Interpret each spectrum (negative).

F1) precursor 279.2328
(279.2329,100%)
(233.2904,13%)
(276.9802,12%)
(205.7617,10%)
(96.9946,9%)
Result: Ion formula probably C18H31O2-. tR 15 s. CE 40.

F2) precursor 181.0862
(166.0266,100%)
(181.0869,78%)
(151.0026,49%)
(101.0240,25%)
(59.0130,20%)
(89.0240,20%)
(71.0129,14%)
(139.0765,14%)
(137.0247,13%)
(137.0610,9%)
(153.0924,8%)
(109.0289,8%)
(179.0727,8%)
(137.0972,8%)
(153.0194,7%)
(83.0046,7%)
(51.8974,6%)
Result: Formula: undetermined. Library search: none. The spectrum may be mixed. tR 26 s. CE 40.

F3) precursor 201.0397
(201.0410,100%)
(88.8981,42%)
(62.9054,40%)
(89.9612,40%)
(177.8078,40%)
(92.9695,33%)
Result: Likely inorganic or metal-containing ion. Estimated probability 0.65. The spectrum may be mixed. tR 17 s. CE 40.

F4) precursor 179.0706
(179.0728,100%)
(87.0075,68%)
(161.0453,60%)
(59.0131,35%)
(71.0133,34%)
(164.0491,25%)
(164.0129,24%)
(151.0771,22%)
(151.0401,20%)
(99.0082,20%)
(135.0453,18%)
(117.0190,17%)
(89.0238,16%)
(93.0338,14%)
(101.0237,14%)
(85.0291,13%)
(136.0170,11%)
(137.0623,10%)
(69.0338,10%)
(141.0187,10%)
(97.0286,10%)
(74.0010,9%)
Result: Formula: undetermined. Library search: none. The spectrum may be mixed. tR 28 s. CE 40.

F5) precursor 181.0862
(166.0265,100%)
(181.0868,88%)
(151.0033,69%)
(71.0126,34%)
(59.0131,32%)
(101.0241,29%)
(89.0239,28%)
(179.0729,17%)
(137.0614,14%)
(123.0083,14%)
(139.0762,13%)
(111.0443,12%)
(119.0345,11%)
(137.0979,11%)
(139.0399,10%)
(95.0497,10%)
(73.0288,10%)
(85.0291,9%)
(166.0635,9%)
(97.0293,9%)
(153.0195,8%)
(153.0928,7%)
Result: Formula: undetermined. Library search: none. The spectrum may be mixed. tR 16 s. CE 40.

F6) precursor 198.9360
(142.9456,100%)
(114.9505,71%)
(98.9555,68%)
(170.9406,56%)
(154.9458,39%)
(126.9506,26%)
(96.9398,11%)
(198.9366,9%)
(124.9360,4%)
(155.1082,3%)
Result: Likely inorganic or metal-containing ion. Estimated probability 0.80. tR 34 s. CE 40.

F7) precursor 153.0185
(153.0183,100%) <precursor>
(109.9997,40%)
(125.0234,39%) <C6H5O3->
(137.9948,39%)
(109.0285,20%) <C6H5O2->
(125.0964,17%)
(81.0334,13%) <C5H5O->
(109.0656,7%)
(138.0327,6%)
(135.0819,6%)
(82.0054,6%) <C4H2O2-•>
(97.0293,6%) <C5H5O2->
(83.0133,5%) <C4H3O2->
(111.0450,5%)
(125.0608,5%)
(84.0212,5%)
(120.9930,4%)
(124.0167,4%) <C6H4O3-•>
(110.0367,4%)
(123.0085,4%)
(68.9974,3%) <C3HO2->
(83.0497,3%)
Result: Likely formula C7H6O4 ([M-H]-, ion C7H5O4-). Estimated probability 0.86. The spectrum may be mixed. tR 25 s. CE 40.

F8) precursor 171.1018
(171.1019,100%) <precursor>
(111.0089,20%)
(99.0087,13%) <C4H3O3->
(59.0130,10%) <C2H3O2->
(127.1128,10%) <C8H15O->
(109.0657,9%) <C7H9O->
(112.0165,8%)
(83.0500,7%) <C5H7O->
(99.0447,6%) <C5H7O2->
(127.0768,6%)
(153.0928,6%)
(57.0339,6%) <C3H5O->
(85.0291,6%) <C4H5O2->
(95.0137,6%)
(112.9875,5%)
(141.0201,5%)
(99.0814,5%) <C6H11O->
(115.0035,5%)
(76.9898,5%)
(65.9095,4%)
Result: Ion formula probably C9H15O3-. Estimated probability 0.88. The spectrum may be mixed. tR 25 s. CE 40.

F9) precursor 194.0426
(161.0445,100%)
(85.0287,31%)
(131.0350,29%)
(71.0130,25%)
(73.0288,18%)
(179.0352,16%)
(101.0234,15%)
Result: Formula: undetermined. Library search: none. tR 16 s. CE 40.

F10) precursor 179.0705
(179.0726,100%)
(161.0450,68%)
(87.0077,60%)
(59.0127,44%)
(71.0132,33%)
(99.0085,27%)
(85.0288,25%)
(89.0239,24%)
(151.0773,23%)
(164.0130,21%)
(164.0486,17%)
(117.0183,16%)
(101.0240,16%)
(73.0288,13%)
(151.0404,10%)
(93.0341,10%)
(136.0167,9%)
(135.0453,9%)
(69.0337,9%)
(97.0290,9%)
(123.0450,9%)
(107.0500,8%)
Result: Formula: undetermined. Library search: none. The spectrum may be mixed. tR 18 s. CE 40.

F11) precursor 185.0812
(185.0831,100%)
(141.0923,95%)
(123.0816,84%) <C8H11O->
(59.0129,55%) <C2H3O2->
(85.0292,37%) <C4H5O2->
(99.0082,36%) <C4H3O3->
(127.0036,35%) <C5H3O4->
(95.0494,35%) <C6H7O->
(98.0243,33%)
(125.0249,32%)
(52.9688,31%)
(51.8950,26%)
(51.9323,26%)
Result: Ion formula probably C9H13O4-. A better scan would help confirm this. Estimated probability 0.79. The spectrum may be mixed. tR 22 s. CE 40.

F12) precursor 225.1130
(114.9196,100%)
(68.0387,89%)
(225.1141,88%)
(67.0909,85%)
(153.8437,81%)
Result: Ion formula probably C12H17O4-. Some main peaks are unassigned, so the spectrum may be mixed. The spectrum may be mixed. tR 23 s. CE 40.

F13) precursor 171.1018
(171.1019,100%) <precursor>
(111.0086,19%)
(109.0658,16%) <C7H9O->
(127.1131,13%)
(99.0081,12%) <C4H3O3->
(127.0762,10%) <C7H11O2->
(83.0130,9%) <C4H3O2->
(59.0130,8%) <C2H3O2->
(99.0446,8%) <C5H7O2->
(95.0132,7%)
(112.0164,7%)
(71.0130,7%) <C3H3O2->
(153.0924,5%)
(109.0288,5%) <C6H5O2->
(127.0405,5%)
(73.0285,5%) <C3H5O2->
(99.0814,5%) <C6H11O->
(97.0291,4%) <C5H5O2->
(106.9796,4%)
(83.8667,4%)
Result: Ion formula probably C9H15O3-. Estimated probability 0.88. The spectrum may be mixed. tR 15 s. CE 40.

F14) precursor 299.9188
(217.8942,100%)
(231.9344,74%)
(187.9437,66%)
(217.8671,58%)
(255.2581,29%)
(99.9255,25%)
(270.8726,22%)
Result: Likely inorganic or metal-containing ion. Estimated probability 0.65. tR 34 s. CE 40.

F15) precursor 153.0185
(153.0183,100%) <precursor>
(109.9997,52%)
(137.9948,42%)
(125.0234,38%) <C6H5O3->
(109.0284,21%) <C6H5O2->
(125.0959,18%)
(81.0334,13%) <C5H5O->
(111.0449,8%)
(97.0291,8%) <C5H5O2->
(109.0657,7%)
(138.0326,7%)
(123.0089,7%)
(110.0371,6%)
(135.0824,6%)
(120.9932,6%)
(84.0210,5%)
(82.0053,5%)
(83.0130,5%) <C4H3O2->
(72.9924,4%) <C2HO3->
(83.0494,4%)
(69.0338,4%) <C4H5O->
(125.0601,4%)
Result: Likely formula C7H6O4 ([M-H]-, ion C7H5O4-). Estimated probability 0.86. The spectrum may be mixed. tR 4 s. CE 40.

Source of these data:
Organism: Triticum aestivum
MS platform: Thermo Q Exactive HF-X Orbitrap
Strain: Zhoumai 22
Method: negative polarity, C18
Extract: 80% methanol
Material: grain
Sample metadata: cultivar: ZM22; sample source: wheat grains
Title: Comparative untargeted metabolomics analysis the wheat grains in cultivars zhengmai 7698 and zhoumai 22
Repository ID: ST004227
